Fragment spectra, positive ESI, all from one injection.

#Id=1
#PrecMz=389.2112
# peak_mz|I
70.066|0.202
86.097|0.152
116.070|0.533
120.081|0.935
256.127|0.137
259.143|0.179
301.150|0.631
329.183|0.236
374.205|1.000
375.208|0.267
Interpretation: By mass alone: 116.070 C5H10NO2+, 86.097 C5H12N+, 70.066 C4H8N+. Commonly read as 86.097 (leucine or isoleucine immonium), 70.066 (proline immonium), though other structures fit. Eluted at 3.4 min.

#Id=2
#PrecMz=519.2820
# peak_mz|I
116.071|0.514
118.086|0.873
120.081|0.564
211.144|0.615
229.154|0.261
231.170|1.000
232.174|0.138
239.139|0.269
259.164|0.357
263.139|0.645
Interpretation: Ion C26H39N4O7+, likely [M+H]+ of C26H38N4O7; structure open. This scan alone may not settle the call. (p = 0.82). Eluted at 3.6 min.
Fragment ions: 116.071: C5H10NO2+; 118.086: C5H12NO2+; 120.081: C8H10N+; 211.144: C11H19N2O2+; 229.154: C11H21N2O3+; 231.170: C11H23N2O3+; 239.139: C12H19N2O3+; 259.164: C12H23N2O4+

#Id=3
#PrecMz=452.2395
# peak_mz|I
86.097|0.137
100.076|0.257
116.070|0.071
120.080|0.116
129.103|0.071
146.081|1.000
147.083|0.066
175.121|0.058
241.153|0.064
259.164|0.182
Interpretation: Ion C22H34N3O7+, likely [M+H]+ of C22H33N3O7; structure open. Class: Carboxylic acids and derivatives. This scan alone may not settle the call. (p = 0.84). Eluted at 3.5 min.
Fragment ions: 86.097: C5H12N+; 100.076: C5H10NO+; 116.070: C5H10NO2+; 120.080: C8H10N+; 129.103: C6H13N2O+; 146.081: C6H12NO3+; 241.153: C12H21N2O3+; 259.164: C12H23N2O4+

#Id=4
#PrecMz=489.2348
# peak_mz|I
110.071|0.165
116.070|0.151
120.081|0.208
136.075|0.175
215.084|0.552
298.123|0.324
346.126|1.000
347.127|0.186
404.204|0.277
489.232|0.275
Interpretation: Best ion formula, uncertain: C21H37N4O7S+. This spectrum alone may not be enough to confirm it. (p = 0.58). Eluted at 3.3 min.
Fragment ions: 110.071: C5H8N3+; 116.070: C5H10NO2+; 120.081: C8H10N+; 298.123: C13H20N3O3S+

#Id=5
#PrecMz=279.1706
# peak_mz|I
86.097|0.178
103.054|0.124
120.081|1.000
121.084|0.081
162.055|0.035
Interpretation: Tentatively H-Phe-Leu-OH, CC(C)CC(NC(=O)C(N)Cc1ccccc1)C(=O)O or a related isomer (C15H22N2O3, [M+H]+). Class: Carboxylic acids and derivatives. (p = 0.54). Eluted at 3.2 min.
Fragment ions: 86.097: C5H12N+; 103.054: C8H7+; 120.081: C8H10N+

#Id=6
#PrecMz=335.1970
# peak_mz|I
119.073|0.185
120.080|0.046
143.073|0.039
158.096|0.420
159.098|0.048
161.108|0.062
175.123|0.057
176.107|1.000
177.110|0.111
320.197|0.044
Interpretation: Ion C18H27N2O4+, likely [M+H]+ of C18H26N2O4; structure open. (p = 0.84). Eluted at 3.4 min.
Fragment ions: 120.080: C8H10N+; 158.096: C11H12N+; 161.108: C10H13N2+; 175.123: C11H15N2+; 176.107: C11H14NO+

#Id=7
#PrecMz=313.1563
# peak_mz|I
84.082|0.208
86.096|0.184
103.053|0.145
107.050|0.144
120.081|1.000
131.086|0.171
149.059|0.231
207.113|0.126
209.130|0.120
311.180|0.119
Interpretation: Ion C18H21N2O3+, likely [M+H]+ of C18H20N2O3; structure open. (p = 0.73). Eluted at 3.4 min.
Fragment ions: 84.082: C5H10N+; 86.096: C5H12N+; 103.053: C8H7+; 107.050: C7H7O+; 120.081: C8H10N+; 131.086: C10H11+; 149.059: C9H9O2+; 207.113: C11H15N2O2+; 209.130: C11H17N2O2+
Chance of each structure for C18H20N2O3 [M+H]+: Phe-Phe, NC(Cc1ccccc1)C(=O)NC(Cc1ccccc1)C(=O)O, p=28%; none of these, p=72%

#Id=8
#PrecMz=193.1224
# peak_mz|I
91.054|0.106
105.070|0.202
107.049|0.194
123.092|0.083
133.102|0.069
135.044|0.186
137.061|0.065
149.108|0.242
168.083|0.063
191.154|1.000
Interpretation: Ion C12H17O2+, likely [M+H]+ of C12H16O2; structure open. Some main peaks are unassigned, so the spectrum may be mixed. Eluted at 3.2 min.

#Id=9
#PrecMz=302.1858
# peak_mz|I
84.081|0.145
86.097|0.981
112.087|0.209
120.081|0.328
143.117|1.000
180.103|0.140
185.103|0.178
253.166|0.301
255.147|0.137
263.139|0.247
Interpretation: By mass alone: 86.097 C5H12N+, 84.081 C5H10N+. Commonly read as 86.097 (leucine or isoleucine immonium), though other structures fit. Eluted at 3.3 min.

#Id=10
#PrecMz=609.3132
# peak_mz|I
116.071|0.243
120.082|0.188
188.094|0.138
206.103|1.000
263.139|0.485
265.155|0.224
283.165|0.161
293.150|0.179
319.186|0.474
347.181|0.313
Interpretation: Ion C29H45N4O10+, likely [M+H]+ of C29H44N4O10; structure open. Class: Carboxylic acids and derivatives. (p = 0.90). Eluted at 3.6 min.
Fragment ions: 116.071: C5H10NO2+; 120.082: C8H10N+; 188.094: C8H14NO4+; 206.103: C8H16NO5+; 263.139: C14H19N2O3+; 265.155: C14H21N2O3+; 319.186: C14H27N2O6+

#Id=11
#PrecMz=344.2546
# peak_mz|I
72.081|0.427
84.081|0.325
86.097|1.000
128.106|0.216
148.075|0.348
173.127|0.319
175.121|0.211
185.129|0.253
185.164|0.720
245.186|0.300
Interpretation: Best ion formula, uncertain: C17H34N3O4+. (p = 0.76). Eluted at 3.4 min.
Fragment ions: 72.081: C4H10N+; 84.081: C5H10N+; 86.097: C5H12N+; 128.106: C7H14NO+; 148.075: C9H10NO+; 185.129: C9H17N2O2+; 185.164: C10H21N2O+; 245.186: C12H25N2O3+
Chance of each structure for C17H33N3O4 [M+H]+: Leu-Val-Ile, CCC(C)C(NC(=O)C(NC(=O)C(N)CC(C)C)C(C)C)C(=O)O, p=9%; Ile-Val-Ile, CCC(C)C(N)C(=O)NC(C(=O)NC(C(=O)O)C(C)CC)C(C)C, p=6%; Val-Ile-Ile, CCC(C)C(NC(=O)C(NC(=O)C(N)C(C)C)C(C)CC)C(=O)O, p=5%; Ile-Val-Leu, CCC(C)C(N)C(=O)NC(C(=O)NC(CC(C)C)C(=O)O)C(C)C, p=5%; none of these, p=75%

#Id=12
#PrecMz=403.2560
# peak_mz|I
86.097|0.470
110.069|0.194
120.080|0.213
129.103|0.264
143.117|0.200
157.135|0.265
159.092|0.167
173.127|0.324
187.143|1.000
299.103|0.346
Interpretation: Ion C18H35N4O6+, likely [M+H]+ of C18H34N4O6; structure open. This scan alone may not settle the call. (p = 0.87). Eluted at 3.3 min.
Fragment ions: 86.097: C5H12N+; 120.080: C8H10N+; 129.103: C6H13N2O+; 143.117: C7H15N2O+; 157.135: C8H17N2O+; 159.092: C10H11N2+; 187.143: C9H19N2O2+

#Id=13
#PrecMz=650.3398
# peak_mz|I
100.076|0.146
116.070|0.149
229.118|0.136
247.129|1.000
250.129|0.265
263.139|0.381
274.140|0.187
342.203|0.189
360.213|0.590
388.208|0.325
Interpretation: Ion C31H48N5O10+, likely [M+H]+ of C31H47N5O10; structure open. Class: Carboxylic acids and derivatives. (p = 0.80). Eluted at 3.7 min.
Fragment ions: 100.076: C5H10NO+; 116.070: C5H10NO2+; 247.129: C10H19N2O5+; 263.139: C14H19N2O3+; 274.140: C11H20N3O5+

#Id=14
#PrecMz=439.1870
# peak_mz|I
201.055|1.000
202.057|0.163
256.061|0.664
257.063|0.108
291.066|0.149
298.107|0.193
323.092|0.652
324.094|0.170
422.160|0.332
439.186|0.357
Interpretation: Ion C24H27N2O6+, likely [M+H]+ of C24H26N2O6; structure open. (p = 0.85). Eluted at 3.4 min.
Fragment ions: 201.055: C12H9O3+; 256.061: C14H10NO4+; 291.066: C18H11O4+; 298.107: C17H16NO4+; 323.092: C19H15O5+; 422.160: C24H24NO6+; 439.186: C24H27N2O6+ precursor

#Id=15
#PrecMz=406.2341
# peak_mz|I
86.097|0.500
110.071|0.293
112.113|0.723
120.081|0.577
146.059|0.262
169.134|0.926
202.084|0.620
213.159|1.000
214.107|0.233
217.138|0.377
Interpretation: Ion C21H32N3O5+, likely [M+H]+ of C21H31N3O5; structure open. This scan alone may not settle the call. (p = 0.84). Eluted at 3.7 min.
Fragment ions: 86.097: C5H12N+; 110.071: C5H8N3+; 112.113: C7H14N+; 120.081: C8H10N+; 146.059: C9H8NO+; 169.134: C9H17N2O+; 202.084: C7H12N3O4+; 213.159: C11H21N2O2+; 214.107: C10H16NO4+

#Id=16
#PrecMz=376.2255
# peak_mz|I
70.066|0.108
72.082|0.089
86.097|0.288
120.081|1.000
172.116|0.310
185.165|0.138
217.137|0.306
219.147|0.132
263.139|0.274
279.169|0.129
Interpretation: Best ion formula, uncertain: C17H34N3O4S+. This scan alone may not settle the call. (p = 0.69). Eluted at 3.6 min.
Fragment ions: 70.066: C4H8N+; 72.082: C4H10N+; 86.097: C5H12N+; 120.081: C8H10N+; 172.116: C9H18NS+; 185.165: C10H21N2O+; 217.137: C10H21N2OS+; 279.169: C15H23N2O3+

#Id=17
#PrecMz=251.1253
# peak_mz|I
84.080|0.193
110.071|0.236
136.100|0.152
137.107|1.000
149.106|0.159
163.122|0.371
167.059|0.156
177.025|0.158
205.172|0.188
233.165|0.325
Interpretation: By mass alone: 84.080 C5H10N+. Commonly read as 84.080 (lysine or pipecolate immonium), though other structures fit. Eluted at 3.2 min.

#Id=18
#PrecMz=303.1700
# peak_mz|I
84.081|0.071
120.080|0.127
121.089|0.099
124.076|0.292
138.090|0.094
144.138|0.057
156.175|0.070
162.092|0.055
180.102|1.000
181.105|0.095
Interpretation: Ion C17H23N2O3+, likely [M+H]+ of C17H22N2O3; structure open. This scan alone may not settle the call. (p = 0.72). Eluted at 3.7 min.
Fragment ions: 84.081: C5H10N+; 120.080: C8H10N+; 124.076: C7H10NO+; 138.090: C8H12NO+; 144.138: C8H18NO+; 162.092: C10H12NO+; 180.102: C10H14NO2+

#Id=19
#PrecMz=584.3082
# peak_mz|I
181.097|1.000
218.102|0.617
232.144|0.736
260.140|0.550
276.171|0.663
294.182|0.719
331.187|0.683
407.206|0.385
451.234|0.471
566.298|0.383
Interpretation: Best ion formula, uncertain: C30H42N5O7+. (p = 0.65). Eluted at 3.7 min.
Fragment ions: 181.097: C9H13N2O2+; 232.144: C13H18N3O+; 260.140: C14H18N3O2+; 276.171: C15H22N3O2+; 294.182: C15H24N3O3+; 331.187: C15H27N2O6+; 451.234: C25H31N4O4+; 566.298: C30H40N5O6+

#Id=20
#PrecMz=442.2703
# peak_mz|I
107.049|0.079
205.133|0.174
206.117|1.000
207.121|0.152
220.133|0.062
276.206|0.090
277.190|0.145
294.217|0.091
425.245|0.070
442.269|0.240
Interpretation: Ion C25H36N3O4+, likely [M+H]+ of C25H35N3O4; structure open. Class: Phenols. (p = 0.86). Eluted at 3.3 min.
Fragment ions: 107.049: C7H7O+; 205.133: C12H17N2O+; 206.117: C12H16NO2+; 220.133: C13H18NO2+; 276.206: C16H26N3O+; 277.190: C16H25N2O2+; 294.217: C16H28N3O2+; 425.245: C25H33N2O4+; 442.269: C25H36N3O4+ precursor
Chance of each structure for C25H35N3O4 [M+H]+: NCCCCN(CCCNC(=O)CCc1ccc(O)cc1)C(=O)CCc1ccc(O)cc1 (in silico), p=11%; O=C(CCc1ccc(O)cc1)NCCCCNCCCNC(=O)CCc1ccc(O)cc1 (in silico), p=5%; none of these, p=84%

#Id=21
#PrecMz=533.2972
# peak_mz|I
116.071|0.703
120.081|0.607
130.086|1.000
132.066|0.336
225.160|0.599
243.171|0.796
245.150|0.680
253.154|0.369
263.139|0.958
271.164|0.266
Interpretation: Best ion formula, uncertain: C27H41N4O7+. (p = 0.71). Eluted at 3.7 min.
Fragment ions: 116.071: C5H10NO2+; 120.081: C8H10N+; 130.086: C6H12NO2+; 132.066: C5H10NO3+; 225.160: C12H21N2O2+; 243.171: C12H23N2O3+; 245.150: C11H21N2O4+; 263.139: C14H19N2O3+

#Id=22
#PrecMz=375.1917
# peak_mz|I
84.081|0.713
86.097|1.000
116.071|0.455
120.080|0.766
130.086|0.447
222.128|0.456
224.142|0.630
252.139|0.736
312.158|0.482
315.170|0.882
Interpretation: Ion C20H27N2O5+, likely [M+H]+ of C20H26N2O5; structure open. This scan alone may not settle the call. (p = 0.83). Eluted at 3.3 min.
Fragment ions: 84.081: C5H10N+; 86.097: C5H12N+; 116.071: C5H10NO2+; 120.080: C8H10N+; 130.086: C6H12NO2+; 222.128: C16H16N+; 252.139: C17H18NO+; 312.158: C19H22NO3+; 315.170: C18H23N2O3+

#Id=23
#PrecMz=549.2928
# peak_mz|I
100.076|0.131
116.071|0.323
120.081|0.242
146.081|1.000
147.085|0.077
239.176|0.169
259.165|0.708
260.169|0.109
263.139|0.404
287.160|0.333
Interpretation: Best ion formula, uncertain: C27H41N4O8+. (p = 0.63). Eluted at 3.7 min.
Fragment ions: 100.076: C5H10NO+; 116.071: C5H10NO2+; 120.081: C8H10N+; 146.081: C6H12NO3+; 239.176: C13H23N2O2+; 259.165: C12H23N2O4+

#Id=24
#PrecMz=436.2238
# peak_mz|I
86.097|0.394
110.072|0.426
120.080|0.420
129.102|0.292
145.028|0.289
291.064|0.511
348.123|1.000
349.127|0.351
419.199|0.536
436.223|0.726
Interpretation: Ion C25H30N3O4+, likely [M+H]+ of C25H29N3O4; structure open. (p = 0.82). Eluted at 3.6 min.
Fragment ions: 86.097: C5H12N+; 110.072: C5H8N3+; 120.080: C8H10N+; 129.102: C6H13N2O+; 145.028: C9H5O2+; 291.064: C18H11O4+; 348.123: C21H18NO4+; 419.199: C25H27N2O4+; 436.223: C25H30N3O4+ precursor
Chance of each structure for C25H29N3O4 [M+H]+: Cadabicine, O=C1C=Cc2ccc(O)c(c2)Oc2ccc(cc2)C=CC(=O)NCCCNCCCCN1, p=21%; O=C1C=Cc2ccc(cc2)Oc2cc(ccc2O)C=CC(=O)NCCCNCCCCN1 (in silico), p=6%; none of these, p=73%

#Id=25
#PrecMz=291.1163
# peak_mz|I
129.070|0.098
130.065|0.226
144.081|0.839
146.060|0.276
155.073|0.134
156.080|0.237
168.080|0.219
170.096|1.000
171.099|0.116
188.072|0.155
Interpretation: Ion C15H19N2O2S+, likely [M+H]+ of C15H18N2O2S; structure open. (p = 0.87). Eluted at 3.4 min.
Fragment ions: 129.070: C10H9+; 130.065: C9H8N+; 144.081: C10H10N+; 146.060: C9H8NO+; 156.080: C11H10N+; 168.080: C12H10N+; 170.096: C12H12N+; 188.072: C11H10NO2+
Chance of each structure for C15H18N2O2S [M+H]+: CSCCC1NC(C(=O)O)Cc2c1[nH]c1ccccc21 (in silico), p=18%; none of these, p=82%

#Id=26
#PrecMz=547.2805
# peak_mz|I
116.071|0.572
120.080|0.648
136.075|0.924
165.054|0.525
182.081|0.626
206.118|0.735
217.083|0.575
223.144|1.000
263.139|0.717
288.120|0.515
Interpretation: By mass alone: 116.071 C5H10NO2+. Eluted at 3.5 min.

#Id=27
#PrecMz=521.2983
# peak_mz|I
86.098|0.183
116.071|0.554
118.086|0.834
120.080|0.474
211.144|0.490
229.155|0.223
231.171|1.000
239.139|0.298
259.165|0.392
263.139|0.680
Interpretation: Best ion formula, uncertain: C26H41N4O7+. (p = 0.51). Eluted at 3.6 min.
Fragment ions: 86.098: C5H12N+; 116.071: C5H10NO2+; 118.086: C5H12NO2+; 120.080: C8H10N+; 211.144: C11H19N2O2+; 229.155: C11H21N2O3+; 231.171: C11H23N2O3+; 239.139: C12H19N2O3+; 259.165: C12H23N2O4+

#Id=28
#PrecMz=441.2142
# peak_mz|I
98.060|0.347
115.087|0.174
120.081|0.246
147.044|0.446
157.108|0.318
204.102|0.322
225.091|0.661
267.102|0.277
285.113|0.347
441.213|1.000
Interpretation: Best ion formula, uncertain: C20H33N4O5S+. This spectrum alone may not be enough to confirm it. (p = 0.63). Eluted at 3.5 min.
Fragment ions: 98.060: C5H8NO+; 115.087: C5H11N2O+; 120.081: C8H10N+; 147.044: C9H7O2+; 157.108: C6H13N4O+; 204.102: C12H14NO2+; 285.113: C17H17O4+; 441.213: C20H33N4O5S+ precursor
Chance of each structure for C20H32N4O5S [M+H]+: CSCCC(N)C(=O)N1CCCC1C(=O)N1CCCC1C(=O)N1CCCC1C(=O)O (in silico), p=12%; none of these, p=88%

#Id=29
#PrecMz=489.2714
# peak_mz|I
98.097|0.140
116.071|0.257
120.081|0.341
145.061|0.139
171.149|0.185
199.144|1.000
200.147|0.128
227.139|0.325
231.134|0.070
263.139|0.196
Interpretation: Best ion formula, uncertain: C25H37N4O6+. (p = 0.54). Eluted at 3.5 min.
Fragment ions: 98.097: C6H12N+; 116.071: C5H10NO2+; 120.081: C8H10N+; 145.061: C5H9N2O3+; 171.149: C9H19N2O+; 199.144: C10H19N2O2+; 227.139: C11H19N2O3+; 231.134: C10H19N2O4+; 263.139: C14H19N2O3+

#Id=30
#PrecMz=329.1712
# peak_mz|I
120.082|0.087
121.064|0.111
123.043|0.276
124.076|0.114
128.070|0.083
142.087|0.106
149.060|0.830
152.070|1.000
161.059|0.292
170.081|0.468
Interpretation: Candidate ion formulas, none certain: C15H25N2O6+, score 0.24. By mass alone: 120.082 C8H10N+. Eluted at 3.4 min.

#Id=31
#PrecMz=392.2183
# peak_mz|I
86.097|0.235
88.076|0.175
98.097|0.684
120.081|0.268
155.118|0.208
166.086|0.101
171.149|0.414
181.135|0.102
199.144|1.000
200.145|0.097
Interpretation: Best ion formula, uncertain: C20H30N3O5+. (p = 0.62). Eluted at 3.3 min.
Fragment ions: 86.097: C5H12N+; 88.076: C4H10NO+; 98.097: C6H12N+; 120.081: C8H10N+; 155.118: C8H15N2O+; 166.086: C9H12NO2+; 171.149: C9H19N2O+; 181.135: C10H17N2O+; 199.144: C10H19N2O2+

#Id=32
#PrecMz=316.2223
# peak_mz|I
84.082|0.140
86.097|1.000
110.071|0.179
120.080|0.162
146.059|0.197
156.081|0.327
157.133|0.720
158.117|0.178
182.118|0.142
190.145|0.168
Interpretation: Best ion formula, uncertain: C15H30N3O4+. This scan alone may not settle the call. (p = 0.72). Eluted at 3.2 min.
Fragment ions: 84.082: C5H10N+; 86.097: C5H12N+; 110.071: C5H8N3+; 120.080: C8H10N+; 146.059: C9H8NO+; 156.081: C11H10N+; 157.133: C8H17N2O+; 158.117: C8H16NO2+; 182.118: C10H16NO2+; 190.145: C9H20NO3+

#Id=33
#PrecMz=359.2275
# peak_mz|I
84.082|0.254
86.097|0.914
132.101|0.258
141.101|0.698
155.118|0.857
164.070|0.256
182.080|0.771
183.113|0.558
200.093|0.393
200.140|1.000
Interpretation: Ion C16H31N4O5+, likely [M+H]+ of C16H30N4O5; structure open. This scan alone may not settle the call. (p = 0.77). Eluted at 3.1 min.
Fragment ions: 84.082: C5H10N+; 86.097: C5H12N+; 141.101: C7H13N2O+; 155.118: C8H15N2O+; 164.070: C9H10NO2+; 183.113: C9H15N2O2+; 200.093: C9H14NO4+; 200.140: C9H18N3O2+
Chance of each structure for C16H30N4O5 [M+H]+: Leu-Asn-Ile, CCC(C)C(NC(=O)C(CC(N)=O)NC(=O)C(N)CC(C)C)C(=O)O, p=13%; Ile-Asn-Ile, CCC(C)C(N)C(=O)NC(CC(N)=O)C(=O)NC(C(=O)O)C(C)CC, p=8%; Ile-Asn-Leu, CCC(C)C(N)C(=O)NC(CC(N)=O)C(=O)NC(CC(C)C)C(=O)O, p=5%; Leu-Asn-Leu, CC(C)CC(N)C(=O)NC(CC(N)=O)C(=O)NC(CC(C)C)C(=O)O, p=4%; none of these, p=70%

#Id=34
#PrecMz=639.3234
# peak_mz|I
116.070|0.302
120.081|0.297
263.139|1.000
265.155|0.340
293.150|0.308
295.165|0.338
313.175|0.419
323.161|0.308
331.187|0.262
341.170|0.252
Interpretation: Best ion formula, uncertain: C30H47N4O11+. (p = 0.64). Eluted at 3.4 min.
Fragment ions: 116.070: C5H10NO2+; 120.081: C8H10N+; 263.139: C14H19N2O3+; 265.155: C14H21N2O3+; 331.187: C15H27N2O6+
Chance of each structure for C30H46N4O11 [M+H]+: CC(C)CC(NC(=O)C(NCC(=O)C(O)C(O)C(O)CO)C(C)O)C(=O)NC(Cc1ccccc1)C(=O)N1CCCC1C(=O)O (in silico), p=14%; none of these, p=86%

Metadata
Sample origin: Mus musculus
Mass spectrometer: maXis
Preparation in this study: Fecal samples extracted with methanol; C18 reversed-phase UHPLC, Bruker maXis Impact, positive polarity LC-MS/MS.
This injection: method: C18 RP-UHPLC, positive mode, maXis Impact; material: feces; extract: methanol
Data set: SEED Mouse Fecal
